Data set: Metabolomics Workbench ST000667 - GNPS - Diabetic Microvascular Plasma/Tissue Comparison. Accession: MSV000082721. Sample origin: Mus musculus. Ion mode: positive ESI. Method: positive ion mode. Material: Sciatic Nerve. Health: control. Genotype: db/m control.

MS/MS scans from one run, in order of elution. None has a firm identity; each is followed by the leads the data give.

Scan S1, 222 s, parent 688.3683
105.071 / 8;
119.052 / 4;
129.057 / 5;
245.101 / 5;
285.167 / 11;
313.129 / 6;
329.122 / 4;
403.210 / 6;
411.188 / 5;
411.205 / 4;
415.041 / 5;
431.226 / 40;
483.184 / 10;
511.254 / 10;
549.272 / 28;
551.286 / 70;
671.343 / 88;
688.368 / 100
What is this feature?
Mass differences fit NH3 to 671.343. Candidate ion formulas, none certain: C41H49F3N3O3+, score 0.10. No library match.

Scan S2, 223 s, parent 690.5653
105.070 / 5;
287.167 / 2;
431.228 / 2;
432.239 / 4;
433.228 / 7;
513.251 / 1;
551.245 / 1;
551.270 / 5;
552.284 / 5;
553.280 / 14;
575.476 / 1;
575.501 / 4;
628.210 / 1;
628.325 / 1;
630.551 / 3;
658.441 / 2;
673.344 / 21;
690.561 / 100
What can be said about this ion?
Mass differences fit C2H4O2 to 630.551. Fragments with one fitting formula: 105.070 C8H9+. Formula: undetermined. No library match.

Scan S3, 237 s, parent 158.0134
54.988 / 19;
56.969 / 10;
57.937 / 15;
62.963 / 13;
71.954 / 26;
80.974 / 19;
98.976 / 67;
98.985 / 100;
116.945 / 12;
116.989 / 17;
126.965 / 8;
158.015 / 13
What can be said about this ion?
Likely inorganic or metal-containing ion.

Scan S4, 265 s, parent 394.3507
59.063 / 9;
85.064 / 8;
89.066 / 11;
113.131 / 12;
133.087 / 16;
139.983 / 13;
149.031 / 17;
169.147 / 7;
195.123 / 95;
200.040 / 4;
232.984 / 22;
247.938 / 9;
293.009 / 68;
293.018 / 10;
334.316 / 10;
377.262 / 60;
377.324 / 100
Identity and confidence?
Mass differences fit NH3 to 377.324. Fragments with one fitting formula: 133.087 C6H13O3+. Formula: undetermined. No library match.

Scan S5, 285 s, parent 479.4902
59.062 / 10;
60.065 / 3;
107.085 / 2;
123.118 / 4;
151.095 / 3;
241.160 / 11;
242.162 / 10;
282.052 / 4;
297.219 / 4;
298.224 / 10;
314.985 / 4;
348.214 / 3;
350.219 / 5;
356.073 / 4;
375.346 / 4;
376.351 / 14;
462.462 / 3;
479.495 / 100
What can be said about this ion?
Fragments with one fitting formula: 107.085 C8H11+. Formula: undetermined. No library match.

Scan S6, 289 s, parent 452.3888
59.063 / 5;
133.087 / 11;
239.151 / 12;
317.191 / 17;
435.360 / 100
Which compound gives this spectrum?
Candidate ion formulas, none certain: C31H50NO+, score 0.42. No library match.

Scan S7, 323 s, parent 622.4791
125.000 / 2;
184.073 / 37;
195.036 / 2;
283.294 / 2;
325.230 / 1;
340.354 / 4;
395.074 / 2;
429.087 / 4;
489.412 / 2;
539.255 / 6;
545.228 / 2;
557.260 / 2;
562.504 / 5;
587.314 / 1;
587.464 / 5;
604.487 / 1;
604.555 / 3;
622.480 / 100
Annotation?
Likely the lipid PC O-25:0 (C33H68NO7P, [M+H]+).
Peak assignments: 125.000 C2H6O4P+ | 184.073 C5H15NO4P+ | 622.480 precursor

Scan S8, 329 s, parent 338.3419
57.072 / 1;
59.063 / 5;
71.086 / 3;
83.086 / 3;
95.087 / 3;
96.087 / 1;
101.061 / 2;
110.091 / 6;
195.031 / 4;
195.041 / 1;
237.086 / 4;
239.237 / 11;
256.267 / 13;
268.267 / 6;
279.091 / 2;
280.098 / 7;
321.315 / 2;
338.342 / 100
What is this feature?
Tentative composition C22H44NO+. The call may need more than this one scan.

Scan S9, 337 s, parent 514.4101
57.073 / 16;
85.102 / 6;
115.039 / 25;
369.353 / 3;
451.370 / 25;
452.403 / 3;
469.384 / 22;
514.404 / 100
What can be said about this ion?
Fragments with one fitting formula: 115.039 C5H7O3+, 85.102 C6H13+. Formula: undetermined. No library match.

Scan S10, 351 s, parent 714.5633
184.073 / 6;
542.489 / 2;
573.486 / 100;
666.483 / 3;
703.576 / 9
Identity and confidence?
Candidate ion formulas, none certain: C44H76NO6+, score 0.19. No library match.

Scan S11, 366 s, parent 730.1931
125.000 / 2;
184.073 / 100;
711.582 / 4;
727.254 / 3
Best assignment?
Candidate ion formulas, none certain: C27H41NO20P+, score 0.10. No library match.

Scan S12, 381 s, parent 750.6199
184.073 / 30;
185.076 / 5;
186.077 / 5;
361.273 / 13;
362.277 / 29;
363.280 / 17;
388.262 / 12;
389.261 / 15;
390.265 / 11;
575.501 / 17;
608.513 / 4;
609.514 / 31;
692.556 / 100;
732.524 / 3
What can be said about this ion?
Tentative composition C45H84NO7+.
Peak assignments: 184.073 C9H12O4+• | 361.273 C23H37O3+ | 388.262 C27H34NO+ | 390.265 C23H36NO4+ | 575.501 C37H67O4+ (loss of C8H17NO3) | 692.556 C42H76O7+•

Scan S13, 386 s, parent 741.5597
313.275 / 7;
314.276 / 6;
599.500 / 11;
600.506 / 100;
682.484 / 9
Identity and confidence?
Tentative composition C42H79NO7P+. The selected precursor is its M+1 isotope peak.

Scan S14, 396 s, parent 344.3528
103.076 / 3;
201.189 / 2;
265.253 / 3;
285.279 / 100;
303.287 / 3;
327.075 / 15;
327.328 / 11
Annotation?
Mass differences fit NH3 to 327.328. Candidate ion formulas, none certain: C21H46NO2+, score 0.59. The first would be C21H45NO2 as [M+H]+. Under C21H46NO2+: fragment formulas: 327.328 C21H43O2+, 285.279 C18H37O2+. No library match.

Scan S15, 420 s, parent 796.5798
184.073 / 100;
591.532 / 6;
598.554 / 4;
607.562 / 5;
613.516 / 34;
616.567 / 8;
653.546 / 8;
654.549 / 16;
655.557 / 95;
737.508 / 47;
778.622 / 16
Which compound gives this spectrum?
Mass differences fit C3H9N to 737.508. Formula: undetermined. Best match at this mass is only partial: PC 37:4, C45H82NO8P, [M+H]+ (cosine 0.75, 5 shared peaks).

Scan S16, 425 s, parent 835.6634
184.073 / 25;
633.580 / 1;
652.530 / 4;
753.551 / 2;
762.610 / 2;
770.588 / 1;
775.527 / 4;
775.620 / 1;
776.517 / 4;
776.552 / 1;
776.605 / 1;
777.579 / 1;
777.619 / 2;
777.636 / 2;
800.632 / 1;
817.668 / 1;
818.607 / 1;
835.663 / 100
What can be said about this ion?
Tentatively the lipid SM 44:5;O2 (C49H91N2O6P, [M+H]+).
Peak assignments: 184.073 C5H15NO4P+ | 652.530 C38H73N2O4P+• | 777.619 C47H86O6P+ (loss of C2H6N2) | 835.663 precursor

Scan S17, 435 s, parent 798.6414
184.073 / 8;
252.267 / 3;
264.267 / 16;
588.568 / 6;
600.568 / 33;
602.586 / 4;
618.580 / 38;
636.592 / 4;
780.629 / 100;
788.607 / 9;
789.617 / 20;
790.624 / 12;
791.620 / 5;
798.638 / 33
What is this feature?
Ion formula C46H88NO9+; adduct and structure open.

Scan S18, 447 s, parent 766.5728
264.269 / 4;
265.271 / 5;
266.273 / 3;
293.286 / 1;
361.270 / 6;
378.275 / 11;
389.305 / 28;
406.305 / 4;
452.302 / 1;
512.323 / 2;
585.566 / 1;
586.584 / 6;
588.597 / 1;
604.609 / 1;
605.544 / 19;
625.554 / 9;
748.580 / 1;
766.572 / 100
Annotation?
Ion formula C44H81NO7P+; adduct and structure open. Class: Glycerophospholipids. A better scan would help confirm this.
Peak assignments: 264.269 C18H34N+ | 293.286 C20H37O+ | 378.275 C19H41NO4P+ | 389.305 C25H41O3+ | 625.554 C42H73O3+ (loss of C2H8NO4P) | 766.572 precursor

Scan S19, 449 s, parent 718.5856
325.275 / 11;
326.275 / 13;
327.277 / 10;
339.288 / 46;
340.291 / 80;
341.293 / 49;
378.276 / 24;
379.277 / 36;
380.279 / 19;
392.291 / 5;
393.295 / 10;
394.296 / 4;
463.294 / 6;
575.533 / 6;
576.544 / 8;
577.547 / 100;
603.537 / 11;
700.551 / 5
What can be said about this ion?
Candidate ion formulas, none certain: C39H81N3O6P+, score 0.10. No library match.

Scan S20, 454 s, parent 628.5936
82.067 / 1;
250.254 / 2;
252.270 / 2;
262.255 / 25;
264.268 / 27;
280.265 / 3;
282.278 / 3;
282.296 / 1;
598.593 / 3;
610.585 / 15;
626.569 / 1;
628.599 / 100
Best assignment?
Mass differences fit H2O to 610.585. Candidate ion formulas, none certain: C37H78N3O4+, score 0.13. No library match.

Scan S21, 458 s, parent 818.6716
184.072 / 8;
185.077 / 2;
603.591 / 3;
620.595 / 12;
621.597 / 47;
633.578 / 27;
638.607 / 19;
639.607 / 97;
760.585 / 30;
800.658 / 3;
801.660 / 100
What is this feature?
Tentative composition C46H92NO10+. A better scan would help confirm this.
Peak assignments: 620.595 C40H78NO3+ (loss of C6H14O7) | 621.597 C44H77O+ (loss of C2H15NO9) | 638.607 C40H80NO4+ (loss of C6H12O6) | 639.607 C44H79O2+ (loss of C2H13NO8)

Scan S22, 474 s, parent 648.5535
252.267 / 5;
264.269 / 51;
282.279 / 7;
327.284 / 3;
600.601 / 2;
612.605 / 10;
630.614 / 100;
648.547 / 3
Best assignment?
Tentative composition C40H74NO5+. Much of the strong signal is not assigned to this ion.

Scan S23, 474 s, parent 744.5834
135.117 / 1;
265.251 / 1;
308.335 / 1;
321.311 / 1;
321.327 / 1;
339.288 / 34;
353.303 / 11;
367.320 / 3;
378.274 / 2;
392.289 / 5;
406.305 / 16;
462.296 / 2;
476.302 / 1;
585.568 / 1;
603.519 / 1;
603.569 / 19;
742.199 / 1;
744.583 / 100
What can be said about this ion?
Mass differences fit C2H8NO4P to 603.569. Formula: undetermined. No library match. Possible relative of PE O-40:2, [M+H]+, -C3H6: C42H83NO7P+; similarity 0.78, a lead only.

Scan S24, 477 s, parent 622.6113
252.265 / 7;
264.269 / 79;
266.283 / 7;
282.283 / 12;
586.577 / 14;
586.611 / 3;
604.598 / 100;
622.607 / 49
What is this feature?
Tentative composition C40H80NO3+. This ion alone may not settle the call.

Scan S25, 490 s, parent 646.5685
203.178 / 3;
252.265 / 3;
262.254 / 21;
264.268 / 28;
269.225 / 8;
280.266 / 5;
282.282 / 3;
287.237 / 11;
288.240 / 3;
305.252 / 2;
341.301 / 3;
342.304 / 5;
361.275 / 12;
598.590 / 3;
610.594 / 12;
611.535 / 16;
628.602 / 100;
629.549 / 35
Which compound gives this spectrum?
Mass differences fit H2O + NH3 to 611.535, HCl to 610.594. Formula: undetermined. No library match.
